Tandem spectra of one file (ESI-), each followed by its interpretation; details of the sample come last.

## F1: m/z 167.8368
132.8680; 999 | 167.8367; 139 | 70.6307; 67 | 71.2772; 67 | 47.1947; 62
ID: Likely inorganic or metal-containing ion. A better scan would help confirm this. (p = 0.77). Elutes at 1101 s. Collision energy 77.

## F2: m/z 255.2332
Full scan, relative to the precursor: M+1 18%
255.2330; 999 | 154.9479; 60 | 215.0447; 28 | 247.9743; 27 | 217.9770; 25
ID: Best ion formula, uncertain: C16H31O2-. Elutes at 1103 s. Collision energy 77.

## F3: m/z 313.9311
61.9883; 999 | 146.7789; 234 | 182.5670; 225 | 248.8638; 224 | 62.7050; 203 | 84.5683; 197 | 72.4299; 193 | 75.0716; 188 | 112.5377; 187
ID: Likely inorganic or metal-containing ion. A better scan would help confirm this. (p = 0.78). Elutes at 1102 s. Collision energy 77.

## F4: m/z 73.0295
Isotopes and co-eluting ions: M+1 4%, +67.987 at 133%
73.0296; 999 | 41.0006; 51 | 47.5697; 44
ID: The ion is C3H5O2-. A better scan would help confirm this. Elutes at 1099 s. Collision energy 77.

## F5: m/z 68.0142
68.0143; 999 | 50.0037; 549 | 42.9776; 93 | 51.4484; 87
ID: C3H2NO-; most likely C3H3NO as [M-H]-. No structure assigned. (p = 0.92). Elutes at 1105 s. Collision energy 77.
Annotated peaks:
50.0037: C3N- (H2O lost)
68.0143: C3H2NO- precursor

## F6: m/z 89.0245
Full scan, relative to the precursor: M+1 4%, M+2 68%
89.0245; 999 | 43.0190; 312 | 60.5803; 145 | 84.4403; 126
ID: The ion is C3H5O3-. A better scan would help confirm this. (p = 0.98). Elutes at 1105 s. Collision energy 77.
Annotated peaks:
43.0190: C2H3O- (CH2O2 lost)
89.0245: C3H5O3- precursor

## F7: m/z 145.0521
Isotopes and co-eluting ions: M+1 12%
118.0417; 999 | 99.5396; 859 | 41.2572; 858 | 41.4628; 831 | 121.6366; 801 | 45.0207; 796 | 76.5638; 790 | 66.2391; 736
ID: The ion is C7H5N4-. A better scan would help confirm this. Some main peaks are unassigned, so the spectrum may be mixed. Elutes at 1102 s. Collision energy 77.

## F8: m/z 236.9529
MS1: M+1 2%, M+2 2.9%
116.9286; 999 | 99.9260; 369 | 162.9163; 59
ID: Likely metal adduct ion. (p = 0.53). Elutes at 1105 s. Collision energy 77.

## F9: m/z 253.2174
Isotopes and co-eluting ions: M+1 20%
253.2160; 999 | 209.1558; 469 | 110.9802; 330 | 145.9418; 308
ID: C16H29O2-; most likely C16H30O2 as [M-H]-. No structure assigned. Elutes at 1103 s. Collision energy 77.

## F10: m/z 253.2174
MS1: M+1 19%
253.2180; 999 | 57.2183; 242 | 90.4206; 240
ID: Best ion formula, uncertain: C16H29O2-. A better scan would help confirm this. Elutes at 1099 s. Collision energy 77.

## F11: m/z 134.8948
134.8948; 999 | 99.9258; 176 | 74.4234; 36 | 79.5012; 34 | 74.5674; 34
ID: Likely inorganic or metal-containing ion. A better scan would help confirm this. (p = 0.78). Elutes at 1105 s. Collision energy 77.

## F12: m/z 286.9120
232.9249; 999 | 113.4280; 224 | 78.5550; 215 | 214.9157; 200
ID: Likely inorganic or metal-containing ion. A better scan would help confirm this. (p = 0.78). Elutes at 1102 s. Collision energy 77.

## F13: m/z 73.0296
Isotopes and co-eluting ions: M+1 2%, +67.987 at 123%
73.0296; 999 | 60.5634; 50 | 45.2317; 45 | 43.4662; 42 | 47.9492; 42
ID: Best ion formula, uncertain: C3H5O2-. A better scan would help confirm this. Elutes at 1103 s. Collision energy 77.

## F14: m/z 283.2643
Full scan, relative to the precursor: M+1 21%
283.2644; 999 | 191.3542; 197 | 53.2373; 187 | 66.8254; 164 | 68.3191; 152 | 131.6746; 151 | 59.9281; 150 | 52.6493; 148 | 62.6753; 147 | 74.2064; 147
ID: The ion is C18H35O2-. A better scan would help confirm this. Some main peaks are unassigned, so the spectrum may be mixed. Elutes at 1101 s. Collision energy 77.

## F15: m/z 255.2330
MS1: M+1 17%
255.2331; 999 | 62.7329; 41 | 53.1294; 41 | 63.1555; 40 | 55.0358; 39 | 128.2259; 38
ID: The ion is C16H31O2-. A better scan would help confirm this. Elutes at 1099 s. Collision energy 77.

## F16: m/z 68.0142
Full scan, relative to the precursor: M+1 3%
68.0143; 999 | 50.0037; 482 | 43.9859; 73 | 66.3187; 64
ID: C3H2NO-; most likely C3H3NO as [M-H]-. No structure assigned. (p = 0.96). Elutes at 1101 s. Collision energy 77.
Structure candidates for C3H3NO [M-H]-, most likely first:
5% 2-aminocycloprop-2-en-1-one, Nc1cc1=O
4% Propiolamide, C#CC(N)=O
3% Acetyl cyanide, CC(=O)C#N
88% other
Annotated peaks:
50.0037: C3N- (H2O lost)
68.0143: C3H2NO- precursor

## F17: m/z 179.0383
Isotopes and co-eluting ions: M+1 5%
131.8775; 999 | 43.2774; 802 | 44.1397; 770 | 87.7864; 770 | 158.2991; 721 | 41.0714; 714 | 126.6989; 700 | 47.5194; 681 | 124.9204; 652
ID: Best ion formula, uncertain: C6H11O4S-. A better scan would help confirm this. Some main peaks are unassigned, so the spectrum may be mixed. Elutes at 1101 s. Collision energy 77.

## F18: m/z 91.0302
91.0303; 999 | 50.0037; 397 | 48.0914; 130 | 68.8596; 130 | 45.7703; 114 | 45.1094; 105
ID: The ion is C5H3N2-. A better scan would help confirm this. Elutes at 1105 s. Collision energy 77.

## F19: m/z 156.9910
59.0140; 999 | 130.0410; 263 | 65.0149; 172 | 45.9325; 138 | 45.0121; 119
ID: Neutral losses: H3PO4 to 59.0140. The spectrum may be mixed. Elutes at 1105 s. Collision energy 77.

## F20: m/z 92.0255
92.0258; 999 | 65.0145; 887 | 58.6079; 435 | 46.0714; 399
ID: C4H2N3-; most likely C4H3N3 as [M-H]-. No structure assigned. A better scan would help confirm this. (p = 0.93). Elutes at 1103 s. Collision energy 77.
Annotated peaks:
65.0145: C3HN2- (HCN lost)
92.0258: C4H2N3- precursor

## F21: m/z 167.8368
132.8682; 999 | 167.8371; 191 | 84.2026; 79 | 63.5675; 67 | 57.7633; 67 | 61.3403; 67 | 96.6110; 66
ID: Likely inorganic or metal-containing ion. A better scan would help confirm this. (p = 0.77). Elutes at 1105 s. Collision energy 77.

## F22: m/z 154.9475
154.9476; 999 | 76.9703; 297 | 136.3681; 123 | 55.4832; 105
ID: Best ion formula, uncertain: C2H3O4S2-. A better scan would help confirm this. (p = 0.77) The spectrum may be mixed. Elutes at 1099 s. Collision energy 77.
Annotated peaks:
76.9703: CHO2S- (CH2O2S lost)
154.9476: C2H3O4S2- precursor

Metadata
Sample origin: Escherichia coli
Acquired on: Thermo Orbitrap Exploris 240
Run details: time: 2 h; strain: clinical isolate; material: bacterial cell pellet; treatment: untreated growth control; timepoint: 2h; sample source: E coli bacteria medium supernatant
Dataset: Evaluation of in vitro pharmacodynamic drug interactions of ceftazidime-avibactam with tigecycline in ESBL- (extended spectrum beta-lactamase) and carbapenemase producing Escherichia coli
